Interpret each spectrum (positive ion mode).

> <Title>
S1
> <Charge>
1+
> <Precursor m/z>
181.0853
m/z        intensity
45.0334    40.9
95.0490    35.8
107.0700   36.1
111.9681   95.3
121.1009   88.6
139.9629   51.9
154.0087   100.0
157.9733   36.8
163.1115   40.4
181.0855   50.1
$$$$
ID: C10H13O3+; most likely C10H12O3 as [M+H]+. No structure assigned. Retention time: 19.5 min.

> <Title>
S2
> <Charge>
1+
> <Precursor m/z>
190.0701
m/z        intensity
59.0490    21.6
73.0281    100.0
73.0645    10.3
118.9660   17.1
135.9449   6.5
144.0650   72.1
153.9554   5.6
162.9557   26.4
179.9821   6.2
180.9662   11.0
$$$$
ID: C7H12NO5+; most likely C7H11NO5 as [M+H]+. No structure assigned. Estimated probability 0.88. Retention time: 20.1 min.
Assigned peaks: 59.0490: C3H7O+ | 73.0281: C3H5O2+ | 73.0645: C4H9O+ | 144.0650: C6H10NO3+ (CH2O2 lost)

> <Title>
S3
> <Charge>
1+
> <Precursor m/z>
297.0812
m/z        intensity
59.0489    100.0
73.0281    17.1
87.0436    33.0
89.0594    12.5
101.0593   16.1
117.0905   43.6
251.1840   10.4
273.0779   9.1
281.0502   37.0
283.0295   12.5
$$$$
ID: By mass alone: 101.0593 C5H9O2+, 89.0594 C4H9O2+, 87.0436 C4H7O2+, 73.0281 C3H5O2+, 59.0489 C3H7O+. Retention time: 20.1 min.

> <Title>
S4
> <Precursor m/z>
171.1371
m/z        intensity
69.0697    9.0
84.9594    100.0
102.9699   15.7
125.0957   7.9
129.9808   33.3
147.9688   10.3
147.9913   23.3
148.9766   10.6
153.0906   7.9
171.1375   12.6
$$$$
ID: C10H19O2+; most likely C10H18O2 as [M+H]+. No structure assigned. Much of the strong signal is not assigned to this ion. Retention time: 19.5 min.

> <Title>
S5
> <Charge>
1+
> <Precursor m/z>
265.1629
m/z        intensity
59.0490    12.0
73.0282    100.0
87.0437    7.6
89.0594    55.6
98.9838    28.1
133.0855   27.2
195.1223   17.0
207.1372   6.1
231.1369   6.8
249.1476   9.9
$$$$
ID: C12H25O6+; most likely C12H24O6 as [M+H]+. No structure assigned. Estimated probability 0.77. Retention time: 19.9 min.
Assigned peaks: 59.0490: C3H7O+ | 73.0282: C3H5O2+ | 87.0437: C4H7O2+ | 89.0594: C4H9O2+ | 133.0855: C6H13O3+ | 195.1223: C8H19O5+ (C4H6O lost)

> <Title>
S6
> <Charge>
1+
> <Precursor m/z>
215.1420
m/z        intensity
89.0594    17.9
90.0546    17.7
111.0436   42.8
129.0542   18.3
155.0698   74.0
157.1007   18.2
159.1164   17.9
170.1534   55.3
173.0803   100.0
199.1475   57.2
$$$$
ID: By mass alone: 159.1164 C12H15+, 157.1007 C12H13+. Retention time: 19.9 min.

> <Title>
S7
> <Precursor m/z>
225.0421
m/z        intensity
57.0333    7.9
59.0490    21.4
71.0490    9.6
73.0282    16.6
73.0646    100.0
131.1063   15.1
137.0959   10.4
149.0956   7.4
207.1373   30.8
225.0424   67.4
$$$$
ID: By mass alone: 73.0646 C4H9O+, 73.0282 C3H5O2+, 71.0490 C4H7O+, 59.0490 C3H7O+, 57.0333 C3H5O+. Retention time: 19.9 min.

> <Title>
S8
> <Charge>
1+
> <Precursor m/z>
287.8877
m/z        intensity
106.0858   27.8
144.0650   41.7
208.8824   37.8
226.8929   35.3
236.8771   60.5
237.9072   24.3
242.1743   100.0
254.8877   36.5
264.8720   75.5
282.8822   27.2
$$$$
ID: Not annotated. Retention time: 20.2 min.

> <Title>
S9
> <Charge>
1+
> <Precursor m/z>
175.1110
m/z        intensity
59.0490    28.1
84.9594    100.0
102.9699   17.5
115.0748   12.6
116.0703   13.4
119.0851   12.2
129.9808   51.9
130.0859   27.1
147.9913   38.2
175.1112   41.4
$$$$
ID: Ion formula probably C12H15O+. May be an in-source fragment. Much of the strong signal is not assigned to this ion. Retention time: 19.9 min.

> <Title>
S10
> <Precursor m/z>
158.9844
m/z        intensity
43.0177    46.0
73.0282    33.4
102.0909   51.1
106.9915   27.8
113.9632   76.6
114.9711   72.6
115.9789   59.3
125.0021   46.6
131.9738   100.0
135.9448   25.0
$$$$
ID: Reads as iron adduct ion (FeC3H7N2O2+). Estimated probability 0.97. Retention time: 20.0 min.

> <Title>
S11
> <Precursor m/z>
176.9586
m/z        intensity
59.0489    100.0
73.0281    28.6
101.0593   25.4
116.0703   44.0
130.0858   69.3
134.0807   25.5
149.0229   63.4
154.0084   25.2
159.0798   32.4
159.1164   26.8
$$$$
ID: Unknown. Retention time: 20.2 min.

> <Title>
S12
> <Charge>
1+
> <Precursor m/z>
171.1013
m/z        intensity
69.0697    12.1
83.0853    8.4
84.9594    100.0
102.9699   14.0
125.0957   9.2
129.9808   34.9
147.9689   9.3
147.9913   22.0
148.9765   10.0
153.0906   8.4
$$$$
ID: Ion formula probably C9H15O3+. This spectrum alone may not be enough to confirm it. Much of the strong signal is not assigned to this ion. Retention time: 19.9 min.

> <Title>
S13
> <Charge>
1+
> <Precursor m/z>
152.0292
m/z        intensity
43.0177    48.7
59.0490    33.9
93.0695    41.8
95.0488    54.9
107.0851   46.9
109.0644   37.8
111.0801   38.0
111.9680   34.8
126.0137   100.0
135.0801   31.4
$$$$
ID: Unassigned. Retention time: 19.9 min.

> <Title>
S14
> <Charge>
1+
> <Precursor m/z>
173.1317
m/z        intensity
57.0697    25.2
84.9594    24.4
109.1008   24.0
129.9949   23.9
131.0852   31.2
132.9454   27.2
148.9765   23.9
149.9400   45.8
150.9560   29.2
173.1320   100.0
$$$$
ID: Ion formula probably C13H17+. This ion alone may not settle the call. Retention time: 19.9 min.

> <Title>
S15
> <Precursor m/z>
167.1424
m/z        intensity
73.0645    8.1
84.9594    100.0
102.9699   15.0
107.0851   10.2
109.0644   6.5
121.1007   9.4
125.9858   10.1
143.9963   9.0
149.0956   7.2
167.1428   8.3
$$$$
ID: C11H19O+; most likely C11H18O as [M+H]+. No structure assigned. Much of the strong signal is not assigned to this ion. Retention time: 20.1 min.

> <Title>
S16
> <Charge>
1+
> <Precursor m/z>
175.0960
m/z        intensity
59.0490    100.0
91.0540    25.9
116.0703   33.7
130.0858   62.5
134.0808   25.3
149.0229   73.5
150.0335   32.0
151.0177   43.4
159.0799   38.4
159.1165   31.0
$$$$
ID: C8H15O4+; most likely C8H14O4 as [M+H]+. No structure assigned. Much of the strong signal is not assigned to this ion. Retention time: 19.7 min.

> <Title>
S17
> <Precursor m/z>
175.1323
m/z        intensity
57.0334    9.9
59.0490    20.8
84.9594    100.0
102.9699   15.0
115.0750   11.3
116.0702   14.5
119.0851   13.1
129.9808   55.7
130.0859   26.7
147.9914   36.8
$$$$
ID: C9H19O3+; most likely C9H18O3 as [M+H]+. No structure assigned. Much of the strong signal is not assigned to this ion. Retention time: 19.6 min.

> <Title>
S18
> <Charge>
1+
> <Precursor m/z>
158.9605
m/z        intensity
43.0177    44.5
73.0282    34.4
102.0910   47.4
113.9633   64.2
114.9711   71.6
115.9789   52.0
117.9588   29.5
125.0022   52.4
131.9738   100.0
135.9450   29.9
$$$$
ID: Reads as iron adduct ion (FeC3H5NO3+). Estimated probability 0.96. Retention time: 19.6 min.

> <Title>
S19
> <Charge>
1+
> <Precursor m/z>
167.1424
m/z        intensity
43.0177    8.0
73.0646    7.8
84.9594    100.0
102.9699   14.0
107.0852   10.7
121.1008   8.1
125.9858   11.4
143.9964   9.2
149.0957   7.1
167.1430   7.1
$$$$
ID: C11H19O+; most likely C11H18O as [M+H]+. No structure assigned. Much of the strong signal is not assigned to this ion. Retention time: 19.6 min.

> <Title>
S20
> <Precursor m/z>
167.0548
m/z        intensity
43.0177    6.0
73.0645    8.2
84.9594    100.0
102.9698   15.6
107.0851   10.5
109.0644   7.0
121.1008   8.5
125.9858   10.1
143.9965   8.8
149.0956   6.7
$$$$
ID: By mass alone: 43.0177 C2H3O+. Retention time: 20.0 min.

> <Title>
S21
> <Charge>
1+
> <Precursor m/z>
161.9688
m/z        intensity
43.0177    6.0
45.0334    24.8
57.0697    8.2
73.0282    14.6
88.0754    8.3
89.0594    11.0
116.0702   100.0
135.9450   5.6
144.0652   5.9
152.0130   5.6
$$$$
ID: Unassigned. Retention time: 19.9 min.

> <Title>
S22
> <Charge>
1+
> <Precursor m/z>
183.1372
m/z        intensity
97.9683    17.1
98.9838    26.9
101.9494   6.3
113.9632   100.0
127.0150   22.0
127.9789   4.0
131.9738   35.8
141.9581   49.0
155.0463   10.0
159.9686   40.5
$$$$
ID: C11H19O2+; most likely C11H18O2 as [M+H]+. No structure assigned. Much of the strong signal is not assigned to this ion. Retention time: 20.1 min.

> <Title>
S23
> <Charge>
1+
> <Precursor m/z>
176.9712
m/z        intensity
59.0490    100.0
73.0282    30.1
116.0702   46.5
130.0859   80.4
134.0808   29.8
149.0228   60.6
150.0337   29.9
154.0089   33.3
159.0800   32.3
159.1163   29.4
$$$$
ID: Unassigned. Retention time: 19.7 min.

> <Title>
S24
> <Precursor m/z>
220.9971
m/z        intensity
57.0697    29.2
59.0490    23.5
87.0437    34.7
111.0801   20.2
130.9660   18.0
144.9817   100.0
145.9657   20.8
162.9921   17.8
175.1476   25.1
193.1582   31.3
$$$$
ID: Precursor loses C2H5NO2 to 145.9657. Retention time: 19.5 min.

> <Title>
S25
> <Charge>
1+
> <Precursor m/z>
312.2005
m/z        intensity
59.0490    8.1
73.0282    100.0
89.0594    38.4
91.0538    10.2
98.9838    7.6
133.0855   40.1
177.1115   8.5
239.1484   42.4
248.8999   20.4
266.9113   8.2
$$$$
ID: C13H30NO7+; most likely C13H26O7 as [M+NH4]+. No structure assigned. This scan alone may not settle the call. Estimated probability 0.89. Retention time: 19.9 min.
Assigned peaks: 59.0490: C3H7O+ | 73.0282: C3H5O2+ | 89.0594: C4H9O2+ | 91.0538: C7H7+ | 133.0855: C6H13O3+ | 177.1115: C8H17O4+ | 239.1484: C10H23O6+ (C3H7NO lost)

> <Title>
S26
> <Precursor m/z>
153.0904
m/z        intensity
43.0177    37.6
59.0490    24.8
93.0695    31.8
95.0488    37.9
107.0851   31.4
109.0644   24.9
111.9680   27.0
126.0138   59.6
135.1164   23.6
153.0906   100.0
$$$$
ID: C9H13O2+; most likely C9H12O2 as [M+H]+. No structure assigned. Estimated probability 0.94. Retention time: 19.8 min.
Assigned peaks: 43.0177: C2H3O+ | 59.0490: C3H7O+ (C6H6O lost) | 93.0695: C7H9+ (C2H4O2 lost) | 95.0488: C6H7O+ (C3H6O lost) | 107.0851: C8H11+ (CH2O2 lost) | 109.0644: C7H9O+ (C2H4O lost) | 153.0906: C9H13O2+ precursor

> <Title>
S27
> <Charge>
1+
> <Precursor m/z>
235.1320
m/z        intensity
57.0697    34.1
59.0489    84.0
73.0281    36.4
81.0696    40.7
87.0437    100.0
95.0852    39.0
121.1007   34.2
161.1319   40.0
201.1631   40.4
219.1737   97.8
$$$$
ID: C14H19O3+; most likely C14H18O3 as [M+H]+. No structure assigned. Estimated probability 0.78. Retention time: 20.2 min.
Assigned peaks: 57.0697: C4H9+ | 59.0489: C3H7O+ | 73.0281: C3H5O2+ | 81.0696: C6H9+ | 87.0437: C4H7O2+ | 95.0852: C7H11+ | 121.1007: C9H13+ | 161.1319: C12H17+ (C2H2O3 lost)

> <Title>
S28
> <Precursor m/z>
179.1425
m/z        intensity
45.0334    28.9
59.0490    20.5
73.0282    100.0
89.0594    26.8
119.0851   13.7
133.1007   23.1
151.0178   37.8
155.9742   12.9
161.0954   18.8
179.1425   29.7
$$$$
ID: The ion is C12H19O+. This ion alone may not settle the call. Retention time: 19.8 min.

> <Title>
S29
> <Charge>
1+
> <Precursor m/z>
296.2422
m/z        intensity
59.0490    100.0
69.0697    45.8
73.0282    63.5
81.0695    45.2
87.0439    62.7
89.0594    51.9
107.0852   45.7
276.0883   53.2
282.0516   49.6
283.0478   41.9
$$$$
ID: The ion is C14H34NO5+. This scan alone may not settle the call. Estimated probability 0.95. Retention time: 20.1 min.
Assigned peaks: 59.0490: C3H7O+ | 69.0697: C5H9+ | 73.0282: C3H5O2+ | 81.0695: C6H9+ | 87.0439: C4H7O2+ | 89.0594: C4H9O2+ | 107.0852: C8H11+

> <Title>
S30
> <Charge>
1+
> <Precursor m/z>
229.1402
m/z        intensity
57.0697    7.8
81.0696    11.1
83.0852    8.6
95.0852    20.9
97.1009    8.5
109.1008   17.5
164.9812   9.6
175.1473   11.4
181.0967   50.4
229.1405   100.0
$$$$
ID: C10H22NaO4+; most likely C10H22O4 as [M+Na]+. No structure assigned. Class: Organooxygen compounds. This ion alone may not settle the call. Estimated probability 0.90. Retention time: 19.6 min.
Assigned peaks: 57.0697: C4H9+ | 81.0696: C6H9+ | 83.0852: C6H11+ | 95.0852: C7H11+ | 97.1009: C7H13+ | 109.1008: C8H13+ | 229.1405: C10H22NaO4+ precursor

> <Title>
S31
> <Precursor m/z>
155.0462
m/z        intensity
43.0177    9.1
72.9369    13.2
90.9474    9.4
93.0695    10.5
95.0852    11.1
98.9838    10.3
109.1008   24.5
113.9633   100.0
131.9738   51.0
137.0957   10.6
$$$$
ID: Ion formula probably C4H12O4P+. May be an in-source fragment. Much of the strong signal is not assigned to this ion. Retention time: 19.6 min.

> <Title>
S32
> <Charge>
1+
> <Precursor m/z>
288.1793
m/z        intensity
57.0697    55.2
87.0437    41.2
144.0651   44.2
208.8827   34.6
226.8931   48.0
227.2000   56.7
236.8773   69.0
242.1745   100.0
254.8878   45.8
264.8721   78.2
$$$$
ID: C14H26NO5+; most likely C14H25NO5 as [M+H]+. No structure assigned. Estimated probability 0.87. Retention time: 19.5 min.
Assigned peaks: 57.0697: C4H9+ | 87.0437: C4H7O2+ | 144.0651: C6H10NO3+ | 242.1745: C13H24NO3+ (CH2O2 lost)

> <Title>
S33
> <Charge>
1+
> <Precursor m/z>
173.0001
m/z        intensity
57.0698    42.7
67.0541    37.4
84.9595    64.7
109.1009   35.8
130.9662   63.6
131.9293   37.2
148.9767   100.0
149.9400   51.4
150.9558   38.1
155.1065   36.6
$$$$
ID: Unknown. Retention time: 19.5 min.

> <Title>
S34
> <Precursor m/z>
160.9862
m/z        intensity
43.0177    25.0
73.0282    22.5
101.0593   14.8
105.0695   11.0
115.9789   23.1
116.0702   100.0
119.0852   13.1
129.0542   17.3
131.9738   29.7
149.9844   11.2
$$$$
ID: No confident match or formula. Retention time: 20.1 min.

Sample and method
Organism: Archangium primigenium
Instrument: Orbitrap Fusion
Sample metadata: method: Orbitrap Fusion
Project: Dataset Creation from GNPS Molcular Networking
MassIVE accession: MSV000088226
